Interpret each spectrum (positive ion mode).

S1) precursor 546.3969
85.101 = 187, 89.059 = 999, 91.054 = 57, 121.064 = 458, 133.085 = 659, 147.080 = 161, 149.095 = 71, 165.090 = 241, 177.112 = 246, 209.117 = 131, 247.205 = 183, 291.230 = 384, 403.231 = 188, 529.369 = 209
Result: Tentatively CCCCCCCCCc1ccc(OCCOCCOCCOCCOCCOCCOCCO)cc1 or a related isomer (C29H52O8, [M+NH4]+). Estimated probability 0.52. RT = 10.7 min.
Structure candidates for C29H52O8 [M+NH4]+, most likely first: CCCCCCCCCc1ccc(OCCOCCOCCOCCOCCOCCOCCO)cc1 (22%) | CCCCCCC(C)(C)c1ccc(OCCOCCOCCOCCOCCOCCOCCO)cc1 (18%) | something else (60%)
Fragment ions: 85.101 C6H13+ | 91.054 C7H7+ | 121.064 C8H9O+ | 147.080 C10H11O+ | 149.095 C10H13O+ | 165.090 C10H13O2+ | 209.117 C12H17O3+ | 247.205 C17H27O+ | 291.230 C19H31O2+ | 403.231 C20H35O8+

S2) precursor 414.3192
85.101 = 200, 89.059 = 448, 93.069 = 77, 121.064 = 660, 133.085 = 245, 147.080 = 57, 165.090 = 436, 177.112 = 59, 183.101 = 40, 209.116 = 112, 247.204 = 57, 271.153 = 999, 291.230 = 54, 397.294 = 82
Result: Ion C23H44NO5+, likely [M+NH4]+ of C23H40O5; structure open. Estimated probability 1.00. RT = 10.7 min.
Structure candidates for C23H40O5 [M+NH4]+, most likely first: CCCCCCC(C)(C)c1ccc(OCCOCCOCCOCCO)cc1 (30%) | something else (70%)
Fragment ions: 85.101 C6H13+ | 93.069 C7H9+ | 121.064 C8H9O+ | 147.080 C10H11O+ | 165.090 C10H13O2+ | 209.116 C12H17O3+ | 271.153 C14H23O5+ | 397.294 C23H41O5+

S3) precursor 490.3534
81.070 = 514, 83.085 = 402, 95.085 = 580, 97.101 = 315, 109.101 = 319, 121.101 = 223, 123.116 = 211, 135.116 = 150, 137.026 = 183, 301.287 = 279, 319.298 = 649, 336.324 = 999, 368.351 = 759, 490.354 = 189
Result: Formula candidates: C26H52NO5S+ 0.72. Assuming C26H52NO5S+: fragments: 368.351 C23H46NO2+, 336.324 C22H42NO+, 319.298 C22H39O+, 137.026 C4H9O3S+, 135.116 C10H15+, 123.116 C9H15+, 121.101 C9H13+, 109.101 C8H13+, 97.101 C7H13+, 95.085 C7H11+, 83.085 C6H11+, 81.070 C6H9+. RT = 10.7 min

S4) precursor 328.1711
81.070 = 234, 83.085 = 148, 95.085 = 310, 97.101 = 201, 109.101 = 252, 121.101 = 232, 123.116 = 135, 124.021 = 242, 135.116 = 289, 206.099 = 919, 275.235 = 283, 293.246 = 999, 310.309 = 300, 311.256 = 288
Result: Low-mass fragments fit 135.116 C10H15+, 123.116 C9H15+, 121.101 C9H13+, 109.101 C8H13+, 97.101 C7H13+, 95.085 C7H11+, 83.085 C6H11+, 81.070 C6H9+. RT = 10.7 min

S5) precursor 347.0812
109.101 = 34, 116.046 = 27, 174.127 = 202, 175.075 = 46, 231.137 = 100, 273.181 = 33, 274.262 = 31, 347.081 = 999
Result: Low-mass fragments fit 109.101 C8H13+. RT = 10.7 min

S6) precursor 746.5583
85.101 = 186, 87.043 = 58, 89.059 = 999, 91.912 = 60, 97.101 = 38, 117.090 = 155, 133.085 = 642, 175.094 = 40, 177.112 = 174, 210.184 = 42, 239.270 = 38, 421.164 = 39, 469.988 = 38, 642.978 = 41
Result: Ion C37H80NO13+, likely [M+NH4]+ of C37H76O13; structure open. Estimated probability 0.75. RT = 10.8 min.
Structure candidates for C37H76O13 [M+NH4]+, most likely first: CCCCCCCCCCCCCOCCOCCOCCOCCOCCOCCOCCOCCOCCOCCOCCOCCO (37%) | CC(C)CCCCCCCCCCOCCOCCOCCOCCOCCOCCOCCOCCOCCOCCOCCOCCO (4%) | something else (59%)
Fragment ions: 85.101 C6H13+ | 87.043 C4H7O2+ | 89.059 C4H9O2+ | 117.090 C6H13O2+ | 133.085 C6H13O3+ | 177.112 C8H17O4+ | 210.184 C13H24NO+

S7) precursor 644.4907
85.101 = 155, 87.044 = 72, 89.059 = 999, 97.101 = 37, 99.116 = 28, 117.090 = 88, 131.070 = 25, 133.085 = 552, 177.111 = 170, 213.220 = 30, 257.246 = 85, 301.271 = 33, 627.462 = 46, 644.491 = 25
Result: Tentatively CCCCCCCCCCCCOCCOCCOCCOCCOCCOCCOCCOCCOCCOCCO or a related isomer (C32H66O11, [M+NH4]+). Class: Organooxygen compounds. Estimated probability 0.67. RT = 10.8 min.
Structure candidates for C32H66O11 [M+NH4]+, most likely first: CCCCCCCCCCCCOCCOCCOCCOCCOCCOCCOCCOCCOCCOCCO (67%) | CC(C)CC(C)CC(CC(C)C)OCCOCCOCCOCCOCCOCCOCCOCCOCCOCCO (3%) | something else (30%)
Fragment ions: 85.101 C6H13+ | 87.044 C4H7O2+ | 89.059 C4H9O2+ | 117.090 C6H13O2+ | 133.085 C6H13O3+ | 177.111 C8H17O4+ | 257.246 C16H33O2+ | 644.491 C32H70NO11+ (precursor)

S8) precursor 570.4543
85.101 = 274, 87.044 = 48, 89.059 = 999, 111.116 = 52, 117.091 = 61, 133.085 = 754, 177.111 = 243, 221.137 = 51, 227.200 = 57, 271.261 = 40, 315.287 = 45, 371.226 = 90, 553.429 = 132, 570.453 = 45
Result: Ion C29H64NO9+, likely [M+NH4]+ of C29H60O9; structure open. Estimated probability 0.97. RT = 10.8 min.
Structure candidates for C29H60O9 [M+NH4]+, most likely first: CCCCCCCCCCCCCOCCOCCOCCOCCOCCOCCOCCOCCO (24%) | CCCCCCCCCCCCOCCOCCOCCOCCOCCOCCOCCOCCOC (4%) | CC(C)CCCCCCCCCCOCCOCCOCCOCCOCCOCCOCCOCCO (3%) | something else (69%)
Fragment ions: 85.101 C6H13+ | 87.044 C4H7O2+ | 89.059 C4H9O2+ | 111.116 C8H15+ | 117.091 C6H13O2+ | 133.085 C6H13O3+ | 177.111 C8H17O4+ | 221.137 C10H21O5+ | 227.200 C14H27O2+ | 271.261 C17H35O2+ | 371.226 C16H35O9+ | 553.429 C29H61O9+ | 570.453 C29H64NO9+ (precursor)

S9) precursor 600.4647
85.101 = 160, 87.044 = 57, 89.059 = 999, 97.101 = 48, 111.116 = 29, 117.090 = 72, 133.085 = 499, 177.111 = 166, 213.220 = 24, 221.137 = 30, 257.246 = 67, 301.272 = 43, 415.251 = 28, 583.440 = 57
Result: Tentatively CCCCCCCCCCOCC(C)OCC(C)OCCOCCOCCOCCOCCOCCOCCO or a related isomer (C30H62O10, [M+NH4]+). Class: Organooxygen compounds. Estimated probability 0.50. RT = 10.8 min.
Structure candidates for C30H62O10 [M+NH4]+, most likely first: CCCCCCCCCCOCC(C)OCC(C)OCCOCCOCCOCCOCCOCCOCCO (50%) | Polidocanol, CCCCCCCCCCCCOCCOCCOCCOCCOCCOCCOCCOCCOCCO (3%) | something else (47%)
Fragment ions: 85.101 C6H13+ | 87.044 C4H7O2+ | 89.059 C4H9O2+ | 97.101 C7H13+ | 117.090 C6H13O2+ | 133.085 C6H13O3+ | 177.111 C8H17O4+ | 257.246 C16H33O2+ | 301.272 C18H37O3+ | 583.440 C30H63O10+

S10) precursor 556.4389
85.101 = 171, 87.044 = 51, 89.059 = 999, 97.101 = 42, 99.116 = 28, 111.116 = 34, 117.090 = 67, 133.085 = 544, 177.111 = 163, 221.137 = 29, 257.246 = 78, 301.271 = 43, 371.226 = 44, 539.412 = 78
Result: Tentatively Octaethylene glycol monododecyl ether, CCCCCCCCCCCCOCCOCCOCCOCCOCCOCCOCCOCCO or a related isomer (C28H58O9, [M+NH4]+). Class: Organooxygen compounds. Estimated probability 0.58. RT = 10.8 min.
Structure candidates for C28H58O9 [M+NH4]+, most likely first: Octaethylene glycol monododecyl ether, CCCCCCCCCCCCOCCOCCOCCOCCOCCOCCOCCOCCO (58%) | something else (42%)
Fragment ions: 85.101 C6H13+ | 87.044 C4H7O2+ | 89.059 C4H9O2+ | 97.101 C7H13+ | 117.090 C6H13O2+ | 133.085 C6H13O3+ | 177.111 C8H17O4+ | 257.246 C16H33O2+ | 371.226 C16H35O9+ | 539.412 C28H59O9+

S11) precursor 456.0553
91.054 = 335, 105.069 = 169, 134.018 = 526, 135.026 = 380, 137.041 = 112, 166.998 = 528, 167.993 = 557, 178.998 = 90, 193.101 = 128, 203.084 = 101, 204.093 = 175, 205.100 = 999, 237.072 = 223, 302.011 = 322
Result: Formula candidates: C22H18NO6S2+ 0.62. Top candidate: [M+H]+ of C22H17NO6S2. Assuming C22H18NO6S2+: assigned ions: 302.011 C14H8NO5S+, 237.072 C16H13S+, 205.100 C16H13+, 203.084 C16H11+, 193.101 C15H13+, 137.041 C8H9S+, 135.026 C8H7S+, 105.069 C8H9+, 91.054 C7H7+. RT = 10.8 min

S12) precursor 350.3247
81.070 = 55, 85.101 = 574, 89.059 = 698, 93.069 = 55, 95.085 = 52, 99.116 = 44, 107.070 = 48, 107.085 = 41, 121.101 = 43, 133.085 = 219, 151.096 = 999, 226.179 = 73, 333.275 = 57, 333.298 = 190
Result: Tentatively 2-[2-(2-tridecoxyethoxy)ethoxy]ethanol, CCCCCCCCCCCCCOCCOCCOCCO or a related isomer (C19H40O4, [M+NH4]+). Estimated probability 0.56. RT = 10.8 min.
Structure candidates for C19H40O4 [M+NH4]+, most likely first: 2-[2-(2-tridecoxyethoxy)ethoxy]ethanol, CCCCCCCCCCCCCOCCOCCOCCO (56%) | something else (44%)
Fragment ions: 81.070 C6H9+ | 85.101 C6H13+ | 93.069 C7H9+ | 95.085 C7H11+ | 99.116 C7H15+ | 107.070 C4H11O3+ | 107.085 C8H11+ | 121.101 C9H13+ | 151.096 C6H15O4+ | 333.298 C19H41O4+

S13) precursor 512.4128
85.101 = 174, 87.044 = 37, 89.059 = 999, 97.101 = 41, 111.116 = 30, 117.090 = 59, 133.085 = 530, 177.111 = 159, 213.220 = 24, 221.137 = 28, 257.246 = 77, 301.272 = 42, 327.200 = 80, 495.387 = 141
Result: [M+NH4]+ of C26H54O8; probably Dodecylheptaglycol, CCCCCCCCCCCCOCCOCCOCCOCCOCCOCCOCCO or a near isomer. Class: Organooxygen compounds. Estimated probability 0.70. RT = 10.8 min.
Structure candidates for C26H54O8 [M+NH4]+, most likely first: Dodecylheptaglycol, CCCCCCCCCCCCOCCOCCOCCOCCOCCOCCOCCO (70%) | something else (30%)
Fragment ions: 85.101 C6H13+ | 89.059 C4H9O2+ | 97.101 C7H13+ | 117.090 C6H13O2+ | 133.085 C6H13O3+ | 177.111 C8H17O4+ | 257.246 C16H33O2+ | 327.200 C14H31O8+ | 495.387 C26H55O8+

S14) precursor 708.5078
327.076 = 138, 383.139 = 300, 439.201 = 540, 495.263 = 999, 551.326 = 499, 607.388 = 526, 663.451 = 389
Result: Neutral losses: C2H7N to 663.451. Formula candidates: C44H71NO4P+ 0.15. RT = 10.9 min

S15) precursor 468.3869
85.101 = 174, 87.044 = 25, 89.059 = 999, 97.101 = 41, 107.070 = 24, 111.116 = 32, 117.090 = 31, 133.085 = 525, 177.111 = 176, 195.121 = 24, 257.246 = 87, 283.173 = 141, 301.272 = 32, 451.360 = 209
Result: Ion C24H54NO7+, likely [M+NH4]+ of C24H50O7; structure open. Estimated probability 0.82. RT = 10.9 min.
Structure candidates for C24H50O7 [M+NH4]+, most likely first: Hexaethylene glycol monododecyl ether, CCCCCCCCCCCCOCCOCCOCCOCCOCCOCCO (38%) | CCCCCCCCCCC(C)OCCOCCOCCOCCOCCOCCO (in silico) (5%) | something else (57%)
Fragment ions: 85.101 C6H13+ | 97.101 C7H13+ | 257.246 C16H33O2+ | 283.173 C12H27O7+ | 451.360 C24H51O7+

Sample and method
Source given for the study: environmental samples
Instrument: Q Exactive
Extract: solid phase extraction (PPL), methanol
Method: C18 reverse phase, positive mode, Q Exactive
Setting: Amazon rain-forest soil
Material: soil dissolved organic matter
Project: Soil DOM
Tags: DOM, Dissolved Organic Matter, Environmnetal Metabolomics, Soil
